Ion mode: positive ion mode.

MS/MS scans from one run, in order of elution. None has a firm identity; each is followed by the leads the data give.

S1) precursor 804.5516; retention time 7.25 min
TOP at m/z 86.0965 [C5H12N+] / 146.9818 [C2H5NaO4P+] / 184.0733.
HIGH at m/z 621.4858.
MID at m/z 57.0704 [C4H9+] / 67.0546 [C5H7+] / 71.0858 [C5H11+] / 81.0700 [C6H9+] / 91.0542 [C7H7+] / 95.0855 [C7H11+] / 124.9999 / 313.2730 [C19H37O3+] / 622.4888 / 745.4781 [C41H71NaO8P+ (C3H9N lost)].
LOW at m/z 71.0732 / 119.0855 [C9H11+].
-> Ion formula probably C44H80NNaO8P+.

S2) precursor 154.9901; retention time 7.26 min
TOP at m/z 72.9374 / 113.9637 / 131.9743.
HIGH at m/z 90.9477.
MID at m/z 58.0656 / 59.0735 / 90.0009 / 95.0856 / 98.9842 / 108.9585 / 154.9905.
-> Likely inorganic or metal-containing ion.

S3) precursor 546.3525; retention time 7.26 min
TOP at m/z 104.1070 [C5H14NO+].
HIGH at m/z 487.2796 [C23H45NaO7P+ (C3H9N lost)].
MID at m/z 86.0965 [C5H12N+] / 146.9817 [C2H5NaO4P+] / 341.3054 [C21H41O3+] / 488.2829 / 546.3525 [precursor].
-> C26H54NNaO7P+; most likely C26H54NO7P as [M+Na]+. No structure assigned.

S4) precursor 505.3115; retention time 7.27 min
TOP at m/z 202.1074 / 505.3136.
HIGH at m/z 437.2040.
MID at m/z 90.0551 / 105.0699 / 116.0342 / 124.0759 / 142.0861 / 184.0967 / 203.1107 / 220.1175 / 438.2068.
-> Small ions: 142.0861 C7H12NO2+, 124.0759 C7H10NO+, 116.0342 C4H6NO3+, 105.0699 C8H9+, 90.0551 C3H8NO2+. No confident formula. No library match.

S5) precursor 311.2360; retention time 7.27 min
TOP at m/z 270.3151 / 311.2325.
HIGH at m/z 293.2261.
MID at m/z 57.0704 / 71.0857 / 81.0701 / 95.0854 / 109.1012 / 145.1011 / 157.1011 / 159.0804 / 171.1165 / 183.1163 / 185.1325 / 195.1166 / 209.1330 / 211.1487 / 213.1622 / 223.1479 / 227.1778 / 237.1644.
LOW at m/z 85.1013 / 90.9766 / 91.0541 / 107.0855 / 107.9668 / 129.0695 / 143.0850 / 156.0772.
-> Losses from the precursor: H2O to 293.2261. Small ions: 171.1165 C13H15+, 157.1011 C12H13+, 145.1011 C11H13+, 109.1012 C8H13+, 95.0854 C7H11+, 81.0701 C6H9+, 71.0857 C5H11+, 57.0704 C4H9+. No confident formula. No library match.

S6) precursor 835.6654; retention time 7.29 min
TOP at m/z 184.0733.
HIGH at m/z 86.0965 [C5H12N+] / 146.9818 [C2H5NaO4P+].
MID at m/z 125.0001 / 185.0771 / 186.0775 / 652.6071.
-> Ion formula probably C47H93N2NaO6P+.

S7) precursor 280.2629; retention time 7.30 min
TOP at m/z 69.0702 [C5H9+] / 81.0700 [C6H9+] / 83.0856 [C6H11+] / 95.0855 [C7H11+] / 109.1012 [C8H13+] / 245.2262 [C18H29+ (H2O + NH3 lost)] / 263.2366 [C18H31O+ (NH3 lost)] / 280.2630 [precursor].
HIGH at m/z 55.0547 [C4H7+] / 57.0704 [C4H9+] / 67.0546 [C5H7+] / 93.0698 [C7H9+] / 97.1012 [C7H13+] / 107.0855 [C8H11+] / 121.1012 [C9H13+] / 123.1168 [C9H15+] / 133.1012 [C10H13+] / 135.1168 [C10H15+] / 147.1169 [C11H15+] / 161.1326.
MID at m/z 71.0858 [C5H11+] / 97.0648 [C6H9O+] / 100.0757 [C5H10NO+] / 105.0699 [C8H9+] / 111.0805 [C7H11O+] / 114.0915 [C6H12NO+] / 119.0855 [C9H11+] / 128.1069 [C7H14NO+] / 137.1325 [C10H17+] / 149.1325 [C11H17+] / 151.1481 [C11H19+] / 163.1484 [C12H19+] / 165.1640 [C12H21+] / 175.1482 / 179.1794 [C13H23+] / 189.1637.
-> Tentatively the lipid FA 18:2 amide (C18H33NO, [M+H]+).

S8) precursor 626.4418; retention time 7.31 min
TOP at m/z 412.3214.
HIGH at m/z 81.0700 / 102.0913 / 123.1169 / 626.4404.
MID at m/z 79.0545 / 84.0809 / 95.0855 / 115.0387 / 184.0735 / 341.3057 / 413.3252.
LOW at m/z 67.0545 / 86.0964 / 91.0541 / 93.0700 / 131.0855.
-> Tentative formulas, best first: C38H60NO6+ (score 0.79, explains 100%). If C38H60NO6+: main product ions: 412.3214 C27H42NO2+, 341.3057 C21H41O3+, 131.0855 C10H11+, 123.1169 C9H15+, 115.0387 C5H7O3+, 95.0855 C7H11+, 93.0700 C7H9+, 91.0541 C7H7+, 81.0700 C6H9+, 79.0545 C6H7+, 67.0545 C5H7+. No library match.

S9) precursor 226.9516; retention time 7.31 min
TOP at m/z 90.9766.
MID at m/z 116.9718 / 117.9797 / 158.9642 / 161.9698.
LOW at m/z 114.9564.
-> Likely inorganic or metal-containing ion.

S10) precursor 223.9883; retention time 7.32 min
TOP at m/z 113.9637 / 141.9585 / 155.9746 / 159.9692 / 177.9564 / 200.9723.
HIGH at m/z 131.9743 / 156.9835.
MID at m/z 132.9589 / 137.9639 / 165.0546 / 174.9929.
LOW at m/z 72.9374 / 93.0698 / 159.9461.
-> Likely inorganic or metal-containing ion.

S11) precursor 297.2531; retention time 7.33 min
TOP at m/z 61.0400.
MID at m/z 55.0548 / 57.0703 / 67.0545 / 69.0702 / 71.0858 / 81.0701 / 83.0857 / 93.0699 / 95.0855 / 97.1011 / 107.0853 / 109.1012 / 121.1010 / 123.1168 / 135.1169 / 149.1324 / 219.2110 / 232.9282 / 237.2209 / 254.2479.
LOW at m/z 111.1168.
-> Losses from the precursor: HNCO to 254.2479. Tentative formulas, best first: C17H33N2O2+ (score 0.58, explains 97%). If C17H33N2O2+: fragments: 254.2479 C16H32NO+, 237.2209 C16H29O+, 219.2110 C16H27+, 149.1324 C11H17+, 135.1169 C10H15+, 123.1168 C9H15+, 121.1010 C9H13+, 111.1168 C8H15+, 109.1012 C8H13+, 107.0853 C8H11+, 97.1011 C7H13+, 95.0855 C7H11+, 93.0699 C7H9+, 83.0857 C6H11+, 81.0701 C6H9+, 71.0858 C5H11+, 69.0702 C5H9+, 67.0545 C5H7+, 57.0703 C4H9+, 55.0548 C4H7+. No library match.

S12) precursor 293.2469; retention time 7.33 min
TOP at m/z 67.0545 [C5H7+] / 81.0700 [C6H9+] / 95.0855 [C7H11+] / 109.1011 [C8H13+].
HIGH at m/z 123.1166 [C9H15+] / 159.1169 [C12H15+].
MID at m/z 55.0547 [C4H7+] / 57.0703 [C4H9+] / 69.0701 [C5H9+] / 79.0545 [C6H7+] / 83.0856 [C6H11+] / 91.0541 [C7H7+] / 93.0699 [C7H9+] / 107.0854 [C8H11+] / 117.0698 [C9H9+] / 119.0856 [C9H11+] / 121.1011 [C9H13+] / 131.0854 [C10H11+] / 133.1011 [C10H13+] / 135.1171 [C10H15+] / 137.1323 [C10H17+] / 141.0697 / 145.1011 [C11H13+] / 147.1170 [C11H15+] / 149.1322 [C11H17+] / 151.1119 [C10H15O+] / 161.1325 [C12H17+] / 169.1010 / 173.1327 / 183.1169 / 201.1279 / 209.1322 / 223.1486 / 237.1640 / 243.2110 [C18H27+ (CH6O2 lost)] / 261.2222 [C18H29O+ (CH4O lost)].
-> Tentatively the lipid FA 18:3 methyl ester (C19H32O2, [M+H]+).

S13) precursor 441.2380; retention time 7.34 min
TOP at m/z 441.2371 [precursor].
HIGH at m/z 176.9923 [C3H7NaO5P+].
LOW at m/z 85.0285 [C4H5O2+] / 90.9766 / 95.0853 [C7H11+] / 102.0912 / 338.2091 / 340.3221 / 367.1946.
-> Tentatively CPA(18:1(9Z)/0:0), CCCCCCCCC=CCCCCCCCC(=O)OCC1COP(=O)(O)O1 or a related isomer (C21H39O6P, [M+Na]+). This scan alone may not settle the call.
Candidates for C21H39O6P [M+Na]+, with the chance of each: CPA(18:1(9Z)/0:0), CCCCCCCCC=CCCCCCCCC(=O)OCC1COP(=O)(O)O1: 64%; none of these: 36%

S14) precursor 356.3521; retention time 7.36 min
TOP at m/z 297.2782 [C19H37O2+ (C3H9N lost)].
HIGH at m/z 356.3524 [precursor].
MID at m/z 81.0700 [C6H9+] / 95.0855 [C7H11+] / 298.2815.
LOW at m/z 109.1013 [C8H13+].
-> Tentatively 2-heptadecanoyloxyethyl(trimethyl)azanium, CCCCCCCCCCCCCCCCC(=O)OCC[N+](C)(C)C or a related isomer (C22H46NO2, [M]+).
Candidates for C22H46NO2 [M]+, with the chance of each: 2-heptadecanoyloxyethyl(trimethyl)azanium, CCCCCCCCCCCCCCCCC(=O)OCC[N+](C)(C)C: 51%; none of these: 49%

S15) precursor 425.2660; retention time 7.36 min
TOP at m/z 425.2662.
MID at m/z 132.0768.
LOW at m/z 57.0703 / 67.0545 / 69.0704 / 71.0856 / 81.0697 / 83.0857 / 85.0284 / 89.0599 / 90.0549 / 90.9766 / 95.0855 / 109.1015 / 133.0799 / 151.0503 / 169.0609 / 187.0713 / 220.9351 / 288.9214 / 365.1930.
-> Ion formula probably C20H42O7P+. This scan alone may not settle the call.

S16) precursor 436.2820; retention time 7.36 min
TOP at m/z 155.0104 [C3H8O5P+].
HIGH at m/z 98.9842 [H4O4P+] / 265.2523 [C18H33O+].
MID at m/z 67.0546 [C5H7+] / 69.0702 [C5H9+] / 81.0700 [C6H9+] / 83.0856 [C6H11+] / 95.0855 [C7H11+] / 97.1012 [C7H13+] / 109.1012 [C8H13+] / 121.1012 [C9H13+] / 135.1168 [C10H15+] / 247.2419 [C18H31+].
LOW at m/z 149.1326 [C11H17+].
-> Ion formula probably C21H43NO6P+. Class: Glycerophospholipids.
